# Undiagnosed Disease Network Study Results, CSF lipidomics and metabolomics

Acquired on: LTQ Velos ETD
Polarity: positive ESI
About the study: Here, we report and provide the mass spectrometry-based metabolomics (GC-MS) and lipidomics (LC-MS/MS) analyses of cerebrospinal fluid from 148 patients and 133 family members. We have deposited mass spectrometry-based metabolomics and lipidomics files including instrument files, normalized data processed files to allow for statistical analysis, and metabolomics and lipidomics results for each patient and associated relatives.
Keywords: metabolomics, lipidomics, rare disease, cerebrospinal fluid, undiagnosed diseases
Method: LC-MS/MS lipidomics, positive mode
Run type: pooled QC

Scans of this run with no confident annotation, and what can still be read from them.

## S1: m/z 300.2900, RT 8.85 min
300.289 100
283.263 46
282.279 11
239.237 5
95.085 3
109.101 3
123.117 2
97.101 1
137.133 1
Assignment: [M+H]+ of C18H37NO2; probably Palmitoylethanolamide, CCCCCCCCCCCCCCCC(=O)NCCO or a near isomer. Class: Organonitrogen compounds. (p = 0.74).
Candidates for C18H37NO2 [M+H]+, with the chance of each: Palmitoylethanolamide, CCCCCCCCCCCCCCCC(=O)NCCO: 74%; 2-aminoethyl hexadecanoate, CCCCCCCCCCCCCCCC(=O)OCCN: 4%; none of these: 22%
Annotated peaks: 95.085 C7H11+; 109.101 C8H13+; 123.117 C9H15+; 239.237 C16H31O+ (C2H7NO lost); 282.279 C18H36NO+ (H2O lost); 283.263 C18H35O2+ (NH3 lost); 300.289 C18H38NO2+ (precursor)

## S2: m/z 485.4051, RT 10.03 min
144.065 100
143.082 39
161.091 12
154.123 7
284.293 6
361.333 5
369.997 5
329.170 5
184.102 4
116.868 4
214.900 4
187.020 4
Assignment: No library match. Formula: undetermined. By mass alone: 144.065 C6H10NO3+, 143.082 C6H11N2O2+.

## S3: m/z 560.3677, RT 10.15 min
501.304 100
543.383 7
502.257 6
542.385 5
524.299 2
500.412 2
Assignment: Ion formula C27H56NNaO7P+; adduct and structure open. Another ion of the same compound would help confirm this. Much of the strong signal is not assigned to this ion.

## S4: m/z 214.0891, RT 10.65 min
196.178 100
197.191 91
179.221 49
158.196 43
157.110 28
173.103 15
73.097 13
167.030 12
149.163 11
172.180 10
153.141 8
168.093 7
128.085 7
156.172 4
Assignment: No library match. Formula: undetermined.

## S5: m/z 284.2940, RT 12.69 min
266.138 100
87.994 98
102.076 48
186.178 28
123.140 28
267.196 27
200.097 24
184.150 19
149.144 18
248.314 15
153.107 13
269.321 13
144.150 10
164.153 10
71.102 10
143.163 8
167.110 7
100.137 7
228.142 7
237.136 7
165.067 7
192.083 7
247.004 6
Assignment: Ion formula probably C18H38NO+.

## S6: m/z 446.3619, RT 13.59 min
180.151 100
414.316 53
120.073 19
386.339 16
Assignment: Ion formula probably C28H48NO3+. (p = 0.71)

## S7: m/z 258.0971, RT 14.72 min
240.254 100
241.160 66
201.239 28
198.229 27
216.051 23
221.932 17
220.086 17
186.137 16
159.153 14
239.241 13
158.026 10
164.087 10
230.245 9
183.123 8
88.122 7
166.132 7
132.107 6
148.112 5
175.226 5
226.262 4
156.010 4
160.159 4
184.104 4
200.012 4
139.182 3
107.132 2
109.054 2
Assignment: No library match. Formula: undetermined. Precursor loses C3H6 to 216.051.

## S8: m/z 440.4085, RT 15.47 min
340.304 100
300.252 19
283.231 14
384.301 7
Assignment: Ion formula C27H54NO3+; adduct and structure open. A better scan would help confirm this. Much of the strong signal is not assigned to this ion.

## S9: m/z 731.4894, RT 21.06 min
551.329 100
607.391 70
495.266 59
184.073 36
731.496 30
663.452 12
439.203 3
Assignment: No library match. Formula: undetermined.

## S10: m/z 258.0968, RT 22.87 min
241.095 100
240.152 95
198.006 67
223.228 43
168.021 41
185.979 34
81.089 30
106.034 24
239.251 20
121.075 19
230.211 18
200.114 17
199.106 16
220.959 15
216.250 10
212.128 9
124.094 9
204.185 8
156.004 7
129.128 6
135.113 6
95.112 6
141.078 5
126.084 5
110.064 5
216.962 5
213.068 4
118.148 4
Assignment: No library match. Formula: undetermined.

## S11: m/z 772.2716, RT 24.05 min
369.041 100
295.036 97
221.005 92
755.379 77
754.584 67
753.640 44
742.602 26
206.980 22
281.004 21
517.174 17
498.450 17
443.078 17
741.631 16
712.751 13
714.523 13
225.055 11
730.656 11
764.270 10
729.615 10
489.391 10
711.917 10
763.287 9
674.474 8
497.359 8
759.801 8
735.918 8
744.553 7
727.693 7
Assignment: Likely siloxane background ion. A better scan would help confirm this. (p = 0.93)

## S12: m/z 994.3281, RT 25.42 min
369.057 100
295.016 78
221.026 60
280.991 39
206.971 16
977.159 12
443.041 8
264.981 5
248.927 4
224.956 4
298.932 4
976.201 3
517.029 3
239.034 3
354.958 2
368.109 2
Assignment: Likely siloxane background ion. A better scan would help confirm this. (p = 0.93)

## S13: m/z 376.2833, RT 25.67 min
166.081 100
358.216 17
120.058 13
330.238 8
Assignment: Ion formula probably C23H38NO3+. Much of the strong signal is not assigned to this ion.

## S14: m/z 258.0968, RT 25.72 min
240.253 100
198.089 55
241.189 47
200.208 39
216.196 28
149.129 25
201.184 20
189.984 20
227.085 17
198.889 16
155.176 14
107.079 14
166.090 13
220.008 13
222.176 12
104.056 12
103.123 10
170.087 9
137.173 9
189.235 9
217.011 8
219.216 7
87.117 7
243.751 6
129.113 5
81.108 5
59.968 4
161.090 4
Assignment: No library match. Formula: undetermined.

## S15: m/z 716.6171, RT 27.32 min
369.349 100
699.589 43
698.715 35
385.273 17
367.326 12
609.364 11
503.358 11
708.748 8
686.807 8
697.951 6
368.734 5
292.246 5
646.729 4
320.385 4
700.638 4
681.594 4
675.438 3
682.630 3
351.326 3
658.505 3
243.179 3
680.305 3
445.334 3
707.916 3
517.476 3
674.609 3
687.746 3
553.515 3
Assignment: Likely formula C45H78O5 ([M+NH4]+, ion C45H82NO5+).

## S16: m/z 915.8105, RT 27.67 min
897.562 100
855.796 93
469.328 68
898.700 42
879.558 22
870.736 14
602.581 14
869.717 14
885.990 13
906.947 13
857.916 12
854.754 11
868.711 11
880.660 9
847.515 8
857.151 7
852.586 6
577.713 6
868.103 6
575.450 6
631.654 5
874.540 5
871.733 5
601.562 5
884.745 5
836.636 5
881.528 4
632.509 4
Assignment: Ion formula probably C57H107N2O6+. Another ion of the same compound would help confirm this.

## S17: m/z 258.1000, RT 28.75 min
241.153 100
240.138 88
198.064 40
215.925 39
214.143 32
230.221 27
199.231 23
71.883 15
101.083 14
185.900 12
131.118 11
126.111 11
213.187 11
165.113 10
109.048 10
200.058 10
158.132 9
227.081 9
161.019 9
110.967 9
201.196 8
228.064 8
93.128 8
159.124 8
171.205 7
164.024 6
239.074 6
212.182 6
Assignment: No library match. Formula: undetermined. By mass alone: 165.113 C8H13N4+, 159.124 C6H15N4O+, 131.118 C6H15N2O+.

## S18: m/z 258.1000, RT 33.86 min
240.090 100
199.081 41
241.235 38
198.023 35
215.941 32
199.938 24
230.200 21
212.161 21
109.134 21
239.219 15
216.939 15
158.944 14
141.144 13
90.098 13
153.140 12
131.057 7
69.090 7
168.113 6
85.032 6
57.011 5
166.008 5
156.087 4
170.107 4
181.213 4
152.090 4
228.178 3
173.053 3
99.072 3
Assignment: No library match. Formula: undetermined. Precursor loses H2O to 240.090. By mass alone: 168.113 C8H14N3O+.
